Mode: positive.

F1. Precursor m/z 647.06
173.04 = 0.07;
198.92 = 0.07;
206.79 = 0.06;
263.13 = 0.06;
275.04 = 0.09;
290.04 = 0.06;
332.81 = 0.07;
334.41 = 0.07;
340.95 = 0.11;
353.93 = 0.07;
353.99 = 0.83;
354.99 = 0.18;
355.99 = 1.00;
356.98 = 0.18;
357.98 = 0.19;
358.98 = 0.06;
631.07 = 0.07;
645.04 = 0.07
Reads as inorganic or metal-containing ion. (p = 0.65). Retention 177 s.

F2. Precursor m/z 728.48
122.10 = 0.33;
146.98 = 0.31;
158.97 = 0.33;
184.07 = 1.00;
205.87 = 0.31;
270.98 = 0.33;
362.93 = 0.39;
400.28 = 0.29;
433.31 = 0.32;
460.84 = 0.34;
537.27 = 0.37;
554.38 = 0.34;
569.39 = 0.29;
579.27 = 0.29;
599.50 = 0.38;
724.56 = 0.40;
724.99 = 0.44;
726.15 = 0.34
Tentatively the lipid PS O-33:4 (C39H70NO9P, [M+H]+). Retention 684 s.

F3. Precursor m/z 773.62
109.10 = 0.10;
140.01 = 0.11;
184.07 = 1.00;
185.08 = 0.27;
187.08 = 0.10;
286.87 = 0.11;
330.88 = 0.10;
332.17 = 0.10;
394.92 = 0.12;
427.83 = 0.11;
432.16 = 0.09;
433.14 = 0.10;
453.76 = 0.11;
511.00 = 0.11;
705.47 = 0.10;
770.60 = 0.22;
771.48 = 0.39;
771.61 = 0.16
Best ion formula, uncertain: C43H86N2O7P+. Retention 468 s.

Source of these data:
Study organism: Homo sapiens
Acquired on: maXis
Preparation in this study: Samples extracted with ethyl acetate or methanol; analysed by LC-MS/MS on a maXis qTOF instrument.
Study design: Tandem MS dataset of lung samples from cystic fibrosis patients, extracted with ethyl acetate or methanol. The design compares the two extraction solvents across samples.
Clinical group: cystic fibrosis
Extract: ethyl acetate
Data set: Lung cysticFibrosis tandemMS
